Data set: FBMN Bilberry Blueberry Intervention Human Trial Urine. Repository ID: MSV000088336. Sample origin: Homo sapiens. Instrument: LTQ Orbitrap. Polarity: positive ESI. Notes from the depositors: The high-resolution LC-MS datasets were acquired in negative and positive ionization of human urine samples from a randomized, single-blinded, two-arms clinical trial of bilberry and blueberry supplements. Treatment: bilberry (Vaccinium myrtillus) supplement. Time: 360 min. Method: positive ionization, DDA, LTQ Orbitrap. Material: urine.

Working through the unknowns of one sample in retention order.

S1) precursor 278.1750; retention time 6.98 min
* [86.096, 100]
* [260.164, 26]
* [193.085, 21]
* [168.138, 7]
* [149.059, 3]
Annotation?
Likely O=C(CCCCc1ccc(O)c(O)c1)N1CCCCC1 (C16H23NO3, [M+H]+). Class: Piperidines. (p = 0.78).
Peak formulas, by exact mass: 260.164: C16H22NO2+ (H2O lost) | 193.085: C11H13O3+ (*C(=O)CCCCc1ccc(O)c(O)c1) | 168.138: C10H18NO+ (*CCCCC(=O)N1CCCCC1) | 86.096: C5H12N+ (*N1CCCCC1)
Ranked candidates for C16H23NO3 [M+H]+: 0.78 O=C(CCCCc1ccc(O)c(O)c1)N1CCCCC1 | 0.22 other

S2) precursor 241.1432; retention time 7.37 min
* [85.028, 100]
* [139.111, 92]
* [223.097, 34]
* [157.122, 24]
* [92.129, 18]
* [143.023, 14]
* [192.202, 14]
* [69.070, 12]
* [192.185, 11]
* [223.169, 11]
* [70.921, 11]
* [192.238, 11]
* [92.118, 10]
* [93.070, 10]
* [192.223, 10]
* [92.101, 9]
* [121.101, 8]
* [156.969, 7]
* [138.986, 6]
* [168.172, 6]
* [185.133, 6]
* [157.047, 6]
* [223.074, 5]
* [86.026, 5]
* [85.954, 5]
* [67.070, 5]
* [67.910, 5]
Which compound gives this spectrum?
Tentative composition C13H21O4+. This scan alone may not settle the call. (p = 0.84).
Peak formulas, by exact mass: 157.122: C9H17O2+ (C4H4O2 lost) | 139.111: C9H15O+ | 121.101: C9H13+ | 93.070: C7H9+ | 85.028: C4H5O2+ | 69.070: C5H9+

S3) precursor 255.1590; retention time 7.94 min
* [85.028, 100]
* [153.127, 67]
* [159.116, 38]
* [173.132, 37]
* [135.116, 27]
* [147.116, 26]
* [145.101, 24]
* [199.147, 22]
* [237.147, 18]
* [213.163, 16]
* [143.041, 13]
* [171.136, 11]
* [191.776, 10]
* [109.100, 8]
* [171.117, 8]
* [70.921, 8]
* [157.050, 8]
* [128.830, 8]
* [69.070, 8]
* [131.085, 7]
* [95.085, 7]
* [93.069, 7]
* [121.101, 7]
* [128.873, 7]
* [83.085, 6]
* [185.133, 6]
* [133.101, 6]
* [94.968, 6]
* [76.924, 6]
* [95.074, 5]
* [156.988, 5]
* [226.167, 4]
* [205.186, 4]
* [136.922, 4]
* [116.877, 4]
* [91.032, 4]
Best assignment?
Likely formula C14H22O4 ([M+H]+, ion C14H23O4+). (p = 0.73).
Peak formulas, by exact mass: 237.147: C14H21O3+ (H2O lost) | 173.132: C13H17+ (CH6O4 lost) | 171.117: C13H15+ (CH8O4 lost) | 159.116: C12H15+ (C2H8O4 lost) | 157.050: C7H9O4+ (C7H14 lost) | 153.127: C10H17O+ | 147.116: C11H15+ | 145.101: C11H13+ | 135.116: C10H15+ | 133.101: C10H13+ | 131.085: C10H11+ | 121.101: C9H13+ | 109.100: C8H13+ | 95.085: C7H11+ | 93.069: C7H9+ | 85.028: C4H5O2+ | 83.085: C6H11+ | 69.070: C5H9+

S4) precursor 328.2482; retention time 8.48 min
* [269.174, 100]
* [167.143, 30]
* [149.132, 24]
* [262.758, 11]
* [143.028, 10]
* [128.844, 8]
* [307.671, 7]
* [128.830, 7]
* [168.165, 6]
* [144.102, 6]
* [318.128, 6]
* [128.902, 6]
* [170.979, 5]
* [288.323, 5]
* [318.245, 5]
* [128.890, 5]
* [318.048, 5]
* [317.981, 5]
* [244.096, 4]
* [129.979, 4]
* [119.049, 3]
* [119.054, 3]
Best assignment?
The ion is C18H34NO4+. This scan alone may not settle the call. (p = 0.93).
Peak formulas, by exact mass: 269.174: C15H25O4+ (C3H9N lost) | 167.143: C11H19O+ | 149.132: C11H17+ | 144.102: C7H14NO2+

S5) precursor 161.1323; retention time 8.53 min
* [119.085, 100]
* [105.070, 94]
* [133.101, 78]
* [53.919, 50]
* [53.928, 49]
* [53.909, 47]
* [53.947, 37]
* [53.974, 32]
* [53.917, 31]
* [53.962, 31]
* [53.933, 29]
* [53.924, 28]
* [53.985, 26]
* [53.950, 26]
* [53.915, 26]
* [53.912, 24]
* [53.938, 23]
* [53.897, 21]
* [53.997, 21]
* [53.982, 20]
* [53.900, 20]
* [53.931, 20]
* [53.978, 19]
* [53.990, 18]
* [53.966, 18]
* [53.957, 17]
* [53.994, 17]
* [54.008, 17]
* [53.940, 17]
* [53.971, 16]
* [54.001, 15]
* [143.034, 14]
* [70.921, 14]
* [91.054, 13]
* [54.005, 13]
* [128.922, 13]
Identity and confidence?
Tentative composition C12H17+. Much of the strong signal is not assigned to this ion.

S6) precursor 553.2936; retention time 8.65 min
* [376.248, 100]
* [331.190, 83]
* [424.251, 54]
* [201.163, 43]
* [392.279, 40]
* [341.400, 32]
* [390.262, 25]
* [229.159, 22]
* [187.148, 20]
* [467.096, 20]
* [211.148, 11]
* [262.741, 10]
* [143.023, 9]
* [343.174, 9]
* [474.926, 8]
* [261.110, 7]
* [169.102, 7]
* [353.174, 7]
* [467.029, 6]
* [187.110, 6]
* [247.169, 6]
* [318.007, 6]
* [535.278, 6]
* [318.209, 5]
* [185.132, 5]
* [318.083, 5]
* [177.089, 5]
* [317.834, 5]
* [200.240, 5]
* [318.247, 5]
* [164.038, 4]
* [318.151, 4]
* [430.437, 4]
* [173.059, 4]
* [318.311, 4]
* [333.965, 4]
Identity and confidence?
Tentative composition C28H45N2O7S+. (p = 0.58).
Peak formulas, by exact mass: 424.251: C23H38NO4S+ | 392.279: C23H38NO4+ | 390.262: C23H36NO4+ | 376.248: C22H34NO4+ | 353.174: C14H29N2O6S+ | 343.174: C17H27O7+ | 331.190: C20H27O4+ | 318.209: C16H32NO3S+ | 318.151: C18H24NO2S+ | 247.169: C16H23O2+ | 229.159: C16H21O+ | 211.148: C16H19+ | 201.163: C15H21+ | 187.148: C14H19+ | 185.132: C14H17+ | 173.059: C11H9O2+ | 164.038: C5H10NO3S+

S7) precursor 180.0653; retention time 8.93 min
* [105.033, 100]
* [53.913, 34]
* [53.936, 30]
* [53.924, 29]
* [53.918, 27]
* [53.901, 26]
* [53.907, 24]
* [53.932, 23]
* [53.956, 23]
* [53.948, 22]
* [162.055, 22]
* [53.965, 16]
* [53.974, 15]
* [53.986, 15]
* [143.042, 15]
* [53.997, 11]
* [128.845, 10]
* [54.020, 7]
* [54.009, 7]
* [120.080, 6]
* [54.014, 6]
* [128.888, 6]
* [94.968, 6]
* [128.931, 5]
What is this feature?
The ion is C9H10NO3+. This scan alone may not settle the call. Much of the strong signal is not assigned to this ion.

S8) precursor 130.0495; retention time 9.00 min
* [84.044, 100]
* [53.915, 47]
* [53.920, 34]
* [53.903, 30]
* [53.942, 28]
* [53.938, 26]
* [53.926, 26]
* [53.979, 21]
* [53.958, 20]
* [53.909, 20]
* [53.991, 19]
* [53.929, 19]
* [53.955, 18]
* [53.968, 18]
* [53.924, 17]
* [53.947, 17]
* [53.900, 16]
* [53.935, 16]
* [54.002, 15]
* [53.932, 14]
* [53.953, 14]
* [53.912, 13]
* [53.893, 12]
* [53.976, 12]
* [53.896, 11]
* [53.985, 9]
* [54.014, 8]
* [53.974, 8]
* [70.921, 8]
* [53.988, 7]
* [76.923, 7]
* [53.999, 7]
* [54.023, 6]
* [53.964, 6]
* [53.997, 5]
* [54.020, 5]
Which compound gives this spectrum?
Likely formula C5H7NO3 ([M+H]+, ion C5H8NO3+). Much of the strong signal is not assigned to this ion.

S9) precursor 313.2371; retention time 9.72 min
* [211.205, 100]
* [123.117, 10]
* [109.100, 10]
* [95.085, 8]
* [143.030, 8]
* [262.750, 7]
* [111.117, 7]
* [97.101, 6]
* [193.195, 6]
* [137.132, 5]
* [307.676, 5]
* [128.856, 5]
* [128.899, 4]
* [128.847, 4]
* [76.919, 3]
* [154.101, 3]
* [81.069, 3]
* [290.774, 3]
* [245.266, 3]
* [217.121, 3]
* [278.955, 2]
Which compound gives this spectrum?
Likely formula C18H32O4 ([M+H]+, ion C18H33O4+). (p = 0.76).
Peak formulas, by exact mass: 211.205: C14H27O+ | 193.195: C14H25+ | 137.132: C10H17+ | 123.117: C9H15+ | 111.117: C8H15+ | 109.100: C8H13+ | 97.101: C7H13+ | 95.085: C7H11+

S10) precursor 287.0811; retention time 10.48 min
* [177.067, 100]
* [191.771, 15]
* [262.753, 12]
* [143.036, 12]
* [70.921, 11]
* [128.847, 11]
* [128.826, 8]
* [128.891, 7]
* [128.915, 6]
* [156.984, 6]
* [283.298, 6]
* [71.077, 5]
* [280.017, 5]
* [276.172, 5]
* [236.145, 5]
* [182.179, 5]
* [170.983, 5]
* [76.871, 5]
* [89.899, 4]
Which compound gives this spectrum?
Likely formula C9H20O6P2 ([M+H]+, ion C9H21O6P2+). This scan alone may not settle the call. (p = 0.70).
Peak formulas, by exact mass: 177.067: C7H14O3P+
Ranked candidates for C9H20O6P2 [M+H]+: 0.24 CCC1(COP(C)(=O)OC)COP(C)(=O)OC1 | 0.76 other

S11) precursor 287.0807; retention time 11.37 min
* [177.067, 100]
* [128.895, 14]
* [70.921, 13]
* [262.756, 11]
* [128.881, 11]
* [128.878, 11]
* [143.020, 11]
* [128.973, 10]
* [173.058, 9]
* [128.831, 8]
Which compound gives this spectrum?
[M+H]+ of C9H20O6P2; best candidate, uncertain: CCC1(COP(C)(=O)OC)COP(C)(=O)OC1. This scan alone may not settle the call. (p = 0.52).
Peak formulas, by exact mass: 177.067: C7H14O3P+ | 128.973: C4H2O3P+
Ranked candidates for C9H20O6P2 [M+H]+: 0.52 CCC1(COP(C)(=O)OC)COP(C)(=O)OC1 | 0.48 other
